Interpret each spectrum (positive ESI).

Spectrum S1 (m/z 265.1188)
# tall (over 33%)
55.055 [C4H7+], 67.055 [C5H7+], 71.086 [C5H11+], 79.055 [C6H7+], 81.070 [C6H9+], 85.065 [C5H9O+], 93.070 [C7H9+], 95.086 [C7H11+], 99.044 [C5H7O2+], 105.070 [C8H9+], 107.086 [C8H11+], 109.065 [C7H9O+], 119.086 [C9H11+], 121.065 [C8H9O+], 121.101, 123.081 [C8H11O+], 135.080 [C9H11O+], 145.101 [C11H13+], 205.122, 247.133, 247.169
# medium (8 to 33%)
57.071 [C4H9+], 69.071 [C5H9+], 71.050 [C4H7O+], 91.055 [C7H7+], 95.049 [C6H7O+], 97.065 [C6H9O+], 99.081 [C6H11O+], 109.102 [C8H13+], 111.081 [C7H11O+], 133.101 [C10H13+], 147.081 [C10H11O+], 149.096 [C10H13O+], 159.117 [C12H15+], 195.102 [C11H15O3+ (loss of C2H2N2O)], 207.102 [C12H15O3+ (loss of CH2N2O)]
ID: Ion formula C13H17N2O4+; adduct and structure open. This scan alone may not settle the call. (p = 0.93). Elutes at 6.1 min.

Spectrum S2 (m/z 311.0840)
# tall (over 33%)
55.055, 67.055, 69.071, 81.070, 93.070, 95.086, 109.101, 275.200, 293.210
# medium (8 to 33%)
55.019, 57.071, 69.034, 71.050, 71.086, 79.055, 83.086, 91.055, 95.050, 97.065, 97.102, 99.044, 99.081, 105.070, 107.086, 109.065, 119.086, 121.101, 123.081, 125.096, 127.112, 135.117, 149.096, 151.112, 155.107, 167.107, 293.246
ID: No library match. No confident formula. Small ions: 119.086 C9H11+, 109.101 C8H13+, 107.086 C8H11+, 105.070 C8H9+, 97.102 C7H13+, 95.086 C7H11+, 93.070 C7H9+, 91.055 C7H7+, 83.086 C6H11+, 81.070 C6H9+, 79.055 C6H7+, 71.086 C5H11+, 71.050 C4H7O+, 69.071 C5H9+, 69.034 C4H5O+, 67.055 C5H7+, 57.071 C4H9+, 55.055 C4H7+, 55.019 C3H3O+. Elutes at 6.1 min.

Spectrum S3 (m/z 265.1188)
# tall (over 33%)
67.055 [C5H7+], 71.086 [C5H11+], 81.070 [C6H9+], 93.070 [C7H9+], 95.050 [C6H7O+], 95.086 [C7H11+], 99.044 [C5H7O2+], 105.070 [C8H9+], 107.086 [C8H11+], 109.065 [C7H9O+], 121.101, 125.023 [C6H5O3+], 135.080 [C9H11O+], 195.101 [C11H15O3+ (loss of C2H2N2O)], 247.132, 247.169
# medium (8 to 33%)
55.055 [C4H7+], 57.071 [C4H9+], 69.070 [C5H9+], 79.055 [C6H7+], 85.065 [C5H9O+], 91.055 [C7H7+], 97.065 [C6H9O+], 99.081 [C6H11O+], 109.101 [C8H13+], 119.086 [C9H11+], 121.065 [C8H9O+], 123.080 [C8H11O+], 131.085 [C10H11+], 139.039 [C7H7O3+], 145.101 [C11H13+], 147.080 [C10H11O+], 149.096 [C10H13O+], 165.091 [C10H13O2+], 205.122, 207.101 [C12H15O3+ (loss of CH2N2O)]
ID: Ion formula C13H17N2O4+; adduct and structure open. This scan alone may not settle the call. (p = 0.93). Elutes at 6.1 min.

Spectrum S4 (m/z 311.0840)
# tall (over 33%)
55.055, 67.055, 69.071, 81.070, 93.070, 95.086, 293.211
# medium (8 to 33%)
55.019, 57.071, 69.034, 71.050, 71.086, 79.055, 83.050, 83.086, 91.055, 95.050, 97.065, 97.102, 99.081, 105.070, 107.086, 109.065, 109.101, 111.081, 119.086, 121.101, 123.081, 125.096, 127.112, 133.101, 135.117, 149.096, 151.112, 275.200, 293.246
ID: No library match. No confident formula. Small ions: 119.086 C9H11+, 109.101 C8H13+, 107.086 C8H11+, 105.070 C8H9+, 97.102 C7H13+, 95.086 C7H11+, 93.070 C7H9+, 91.055 C7H7+, 83.086 C6H11+, 81.070 C6H9+, 79.055 C6H7+, 71.086 C5H11+, 69.071 C5H9+, 69.034 C4H5O+, 67.055 C5H7+, 57.071 C4H9+, 55.055 C4H7+, 55.019 C3H3O+. Possible markers: 91.055 (benzyl or tropylium). Elutes at 6.1 min.

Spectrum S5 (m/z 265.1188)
# tall (over 33%)
71.086 [C5H11+], 125.023 [C6H5O3+], 147.080 [C10H11O+], 195.102 [C11H15O3+ (loss of C2H2N2O)]
# medium (8 to 33%)
55.055 [C4H7+], 57.071 [C4H9+], 67.055 [C5H7+], 69.071 [C5H9+], 79.055 [C6H7+], 81.070 [C6H9+], 83.050 [C5H7O+], 83.086 [C6H11+], 85.065 [C5H9O+], 91.055 [C7H7+], 93.070 [C7H9+], 95.050 [C6H7O+], 95.086 [C7H11+], 99.044 [C5H7O2+], 99.081 [C6H11O+], 105.070 [C8H9+], 107.086 [C8H11+], 109.065 [C7H9O+], 109.101 [C8H13+], 119.086 [C9H11+], 121.065 [C8H9O+], 121.101, 123.044 [C7H7O2+], 123.080 [C8H11O+], 133.102 [C10H13+], 135.081 [C9H11O+], 139.039 [C7H7O3+], 145.101 [C11H13+], 149.096 [C10H13O+], 165.091 [C10H13O2+], 247.132, 247.169
ID: Ion formula C13H17N2O4+; adduct and structure open. This scan alone may not settle the call. (p = 0.93). Elutes at 6.1 min.

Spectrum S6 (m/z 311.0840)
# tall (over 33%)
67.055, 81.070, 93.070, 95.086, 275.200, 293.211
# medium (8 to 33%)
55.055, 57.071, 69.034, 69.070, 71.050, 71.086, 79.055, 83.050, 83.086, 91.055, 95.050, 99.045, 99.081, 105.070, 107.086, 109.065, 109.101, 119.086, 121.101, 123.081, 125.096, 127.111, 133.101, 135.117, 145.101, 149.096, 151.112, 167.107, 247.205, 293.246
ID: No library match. No confident formula. Small ions: 145.101 C11H13+, 119.086 C9H11+, 109.101 C8H13+, 107.086 C8H11+, 105.070 C8H9+, 95.086 C7H11+, 93.070 C7H9+, 91.055 C7H7+, 83.086 C6H11+, 81.070 C6H9+, 79.055 C6H7+, 71.086 C5H11+, 71.050 C4H7O+, 69.070 C5H9+, 69.034 C4H5O+, 67.055 C5H7+, 57.071 C4H9+, 55.055 C4H7+. Possible markers: 91.055 (benzyl or tropylium). Elutes at 6.1 min.

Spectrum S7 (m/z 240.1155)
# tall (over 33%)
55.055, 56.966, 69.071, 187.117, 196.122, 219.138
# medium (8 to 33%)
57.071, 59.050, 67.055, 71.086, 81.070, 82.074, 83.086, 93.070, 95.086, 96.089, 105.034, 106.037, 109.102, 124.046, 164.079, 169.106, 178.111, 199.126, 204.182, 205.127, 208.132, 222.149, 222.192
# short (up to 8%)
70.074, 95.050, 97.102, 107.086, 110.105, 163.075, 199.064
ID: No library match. No confident formula. Small ions: 109.102 C8H13+, 107.086 C8H11+, 97.102 C7H13+, 95.086 C7H11+, 95.050 C6H7O+, 93.070 C7H9+, 83.086 C6H11+, 81.070 C6H9+, 71.086 C5H11+, 69.071 C5H9+, 67.055 C5H7+, 59.050 C3H7O+, 57.071 C4H9+, 55.055 C4H7+. Elutes at 6.1 min.

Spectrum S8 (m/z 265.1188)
# tall (over 33%)
71.086 [C5H11+], 119.086 [C9H11+], 123.044 [C7H7O2+], 125.023 [C6H5O3+], 147.080 [C10H11O+], 165.091 [C10H13O2+], 195.102 [C11H15O3+ (loss of C2H2N2O)], 247.169
# medium (8 to 33%)
55.055 [C4H7+], 57.071 [C4H9+], 67.055 [C5H7+], 69.071 [C5H9+], 79.055 [C6H7+], 81.070 [C6H9+], 83.050 [C5H7O+], 83.086 [C6H11+], 85.065 [C5H9O+], 91.055 [C7H7+], 93.070 [C7H9+], 95.050 [C6H7O+], 95.086 [C7H11+], 99.044 [C5H7O2+], 99.081 [C6H11O+], 105.070 [C8H9+], 107.086 [C8H11+], 109.065 [C7H9O+], 121.101, 123.080 [C8H11O+], 135.080 [C9H11O+], 139.039 [C7H7O3+], 145.101 [C11H13+], 149.096 [C10H13O+], 159.080 [C11H11O+], 167.107 [C10H15O2+ (loss of C3H2N2O2)], 177.091 [C11H13O2+ (loss of C2H4N2O2)], 247.133
ID: Ion formula C13H17N2O4+; adduct and structure open. This scan alone may not settle the call. (p = 0.93). Elutes at 6.1 min.

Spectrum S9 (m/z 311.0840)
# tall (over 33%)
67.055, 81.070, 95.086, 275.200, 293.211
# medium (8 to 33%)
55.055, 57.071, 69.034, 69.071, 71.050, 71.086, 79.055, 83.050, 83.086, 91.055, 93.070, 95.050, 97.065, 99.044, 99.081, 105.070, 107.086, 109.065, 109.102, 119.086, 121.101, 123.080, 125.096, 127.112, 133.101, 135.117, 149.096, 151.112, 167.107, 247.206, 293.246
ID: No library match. No confident formula. Small ions: 119.086 C9H11+, 109.102 C8H13+, 107.086 C8H11+, 105.070 C8H9+, 95.086 C7H11+, 93.070 C7H9+, 91.055 C7H7+, 83.086 C6H11+, 83.050 C5H7O+, 81.070 C6H9+, 79.055 C6H7+, 71.086 C5H11+, 71.050 C4H7O+, 69.071 C5H9+, 69.034 C4H5O+, 67.055 C5H7+, 57.071 C4H9+, 55.055 C4H7+. Possible markers: 91.055 (benzyl or tropylium). Elutes at 6.1 min.

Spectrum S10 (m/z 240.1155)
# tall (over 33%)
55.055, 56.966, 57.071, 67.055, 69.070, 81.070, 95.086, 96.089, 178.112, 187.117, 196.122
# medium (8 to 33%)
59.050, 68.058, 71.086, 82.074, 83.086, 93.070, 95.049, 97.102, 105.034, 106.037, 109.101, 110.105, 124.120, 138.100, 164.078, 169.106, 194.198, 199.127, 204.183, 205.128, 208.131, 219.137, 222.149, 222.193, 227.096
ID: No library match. No confident formula. Small ions: 109.101 C8H13+, 97.102 C7H13+, 95.086 C7H11+, 93.070 C7H9+, 83.086 C6H11+, 81.070 C6H9+, 71.086 C5H11+, 69.070 C5H9+, 67.055 C5H7+, 59.050 C3H7O+, 57.071 C4H9+, 55.055 C4H7+. Elutes at 6.1 min.

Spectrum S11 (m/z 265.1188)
# tall (over 33%)
55.055 [C4H7+], 71.086 [C5H11+], 119.086 [C9H11+], 123.044 [C7H7O2+], 125.023 [C6H5O3+], 135.081 [C9H11O+], 147.080 [C10H11O+], 165.091 [C10H13O2+], 195.102 [C11H15O3+ (loss of C2H2N2O)], 247.169
# medium (8 to 33%)
57.071 [C4H9+], 67.055 [C5H7+], 79.055 [C6H7+], 81.070 [C6H9+], 83.050 [C5H7O+], 83.086 [C6H11+], 91.055 [C7H7+], 93.070 [C7H9+], 95.050 [C6H7O+], 95.086 [C7H11+], 99.044 [C5H7O2+], 99.081 [C6H11O+], 105.070 [C8H9+], 107.086 [C8H11+], 109.065 [C7H9O+], 121.065 [C8H9O+], 121.101, 123.080 [C8H11O+], 131.085 [C10H11+], 139.039 [C7H7O3+], 145.101 [C11H13+], 149.096 [C10H13O+], 159.081 [C11H11O+], 167.107 [C10H15O2+ (loss of C3H2N2O2)], 177.091 [C11H13O2+ (loss of C2H4N2O2)], 205.158
ID: Best ion formula, uncertain: C13H17N2O4+. (p = 0.60). Elutes at 6.1 min.

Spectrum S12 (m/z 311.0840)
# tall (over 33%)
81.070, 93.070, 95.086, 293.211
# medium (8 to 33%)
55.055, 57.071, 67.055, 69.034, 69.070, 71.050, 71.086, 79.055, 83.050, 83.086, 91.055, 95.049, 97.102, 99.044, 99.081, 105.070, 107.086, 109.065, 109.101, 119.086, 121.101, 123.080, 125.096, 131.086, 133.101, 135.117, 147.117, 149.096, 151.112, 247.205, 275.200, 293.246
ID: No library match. No confident formula. Small ions: 131.086 C10H11+, 119.086 C9H11+, 109.101 C8H13+, 107.086 C8H11+, 105.070 C8H9+, 97.102 C7H13+, 95.086 C7H11+, 93.070 C7H9+, 91.055 C7H7+, 83.086 C6H11+, 81.070 C6H9+, 79.055 C6H7+, 71.086 C5H11+, 71.050 C4H7O+, 69.070 C5H9+, 69.034 C4H5O+, 67.055 C5H7+, 57.071 C4H9+, 55.055 C4H7+. Possible markers: 91.055 (benzyl or tropylium). Elutes at 6.1 min.

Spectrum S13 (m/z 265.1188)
# tall (over 33%)
55.055 [C4H7+], 71.086 [C5H11+], 119.086 [C9H11+], 123.044 [C7H7O2+], 125.023 [C6H5O3+], 135.080 [C9H11O+], 147.080 [C10H11O+], 165.091 [C10H13O2+], 195.102 [C11H15O3+ (loss of C2H2N2O)], 247.169
# medium (8 to 33%)
57.071 [C4H9+], 67.055 [C5H7+], 69.071 [C5H9+], 79.055 [C6H7+], 81.070 [C6H9+], 83.050 [C5H7O+], 83.086 [C6H11+], 91.055 [C7H7+], 93.070 [C7H9+], 95.050 [C6H7O+], 95.086 [C7H11+], 99.044 [C5H7O2+], 99.081 [C6H11O+], 105.070 [C8H9+], 107.086 [C8H11+], 109.065 [C7H9O+], 121.065 [C8H9O+], 121.101, 123.080 [C8H11O+], 125.060 [C7H9O2+], 139.039 [C7H7O3+], 149.096 [C10H13O+], 159.080 [C11H11O+], 167.107 [C10H15O2+ (loss of C3H2N2O2)], 177.091 [C11H13O2+ (loss of C2H4N2O2)], 205.159
ID: Best ion formula, uncertain: C13H17N2O4+. (p = 0.60). Elutes at 6.1 min.

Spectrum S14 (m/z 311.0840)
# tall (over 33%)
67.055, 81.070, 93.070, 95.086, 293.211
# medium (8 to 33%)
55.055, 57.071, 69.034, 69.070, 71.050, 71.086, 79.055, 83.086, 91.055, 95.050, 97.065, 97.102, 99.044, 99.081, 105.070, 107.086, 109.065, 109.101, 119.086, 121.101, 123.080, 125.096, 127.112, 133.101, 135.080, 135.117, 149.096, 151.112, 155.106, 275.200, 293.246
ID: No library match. No confident formula. Small ions: 119.086 C9H11+, 109.101 C8H13+, 107.086 C8H11+, 105.070 C8H9+, 97.102 C7H13+, 95.086 C7H11+, 93.070 C7H9+, 91.055 C7H7+, 83.086 C6H11+, 81.070 C6H9+, 79.055 C6H7+, 71.086 C5H11+, 71.050 C4H7O+, 69.070 C5H9+, 69.034 C4H5O+, 67.055 C5H7+, 57.071 C4H9+, 55.055 C4H7+. Elutes at 6.1 min.

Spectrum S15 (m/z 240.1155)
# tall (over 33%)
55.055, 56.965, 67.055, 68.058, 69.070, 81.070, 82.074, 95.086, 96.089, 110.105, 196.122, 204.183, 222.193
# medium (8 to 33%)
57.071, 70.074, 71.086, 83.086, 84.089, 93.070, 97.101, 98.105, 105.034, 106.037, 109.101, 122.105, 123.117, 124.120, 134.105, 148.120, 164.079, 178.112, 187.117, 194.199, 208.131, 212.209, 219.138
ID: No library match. No confident formula. Small ions: 123.117 C9H15+, 109.101 C8H13+, 97.101 C7H13+, 95.086 C7H11+, 93.070 C7H9+, 83.086 C6H11+, 81.070 C6H9+, 71.086 C5H11+, 69.070 C5H9+, 67.055 C5H7+, 57.071 C4H9+, 55.055 C4H7+. Elutes at 6.1 min.

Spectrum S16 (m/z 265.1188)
# tall (over 33%)
55.055 [C4H7+], 71.086 [C5H11+], 83.050 [C5H7O+], 119.086 [C9H11+], 123.044 [C7H7O2+], 135.080 [C9H11O+], 147.080 [C10H11O+], 165.091 [C10H13O2+], 195.102 [C11H15O3+ (loss of C2H2N2O)], 247.169
# medium (8 to 33%)
57.071 [C4H9+], 67.055 [C5H7+], 79.055 [C6H7+], 81.070 [C6H9+], 83.086 [C6H11+], 85.065 [C5H9O+], 91.055 [C7H7+], 93.070 [C7H9+], 95.050 [C6H7O+], 95.086 [C7H11+], 99.044 [C5H7O2+], 99.081 [C6H11O+], 105.070 [C8H9+], 107.086 [C8H11+], 109.029 [C6H5O2+], 109.065 [C7H9O+], 121.065 [C8H9O+], 121.101, 123.081 [C8H11O+], 125.023 [C6H5O3+], 137.096 [C9H13O+], 149.096 [C10H13O+], 159.080 [C11H11O+], 167.107 [C10H15O2+ (loss of C3H2N2O2)], 177.091 [C11H13O2+ (loss of C2H4N2O2)], 247.133
ID: Best ion formula, uncertain: C13H17N2O4+. (p = 0.60). Elutes at 6.1 min.

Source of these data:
Source given for the study: chemicals
Mass spectrometer: Q Exactive Plus
Dose: 0.1 uM
Time: 45 min
Setting: Metal surface
Material: phenylacetyl L-glutamine
Study: Swabbing Project Massive Documents data
Keywords: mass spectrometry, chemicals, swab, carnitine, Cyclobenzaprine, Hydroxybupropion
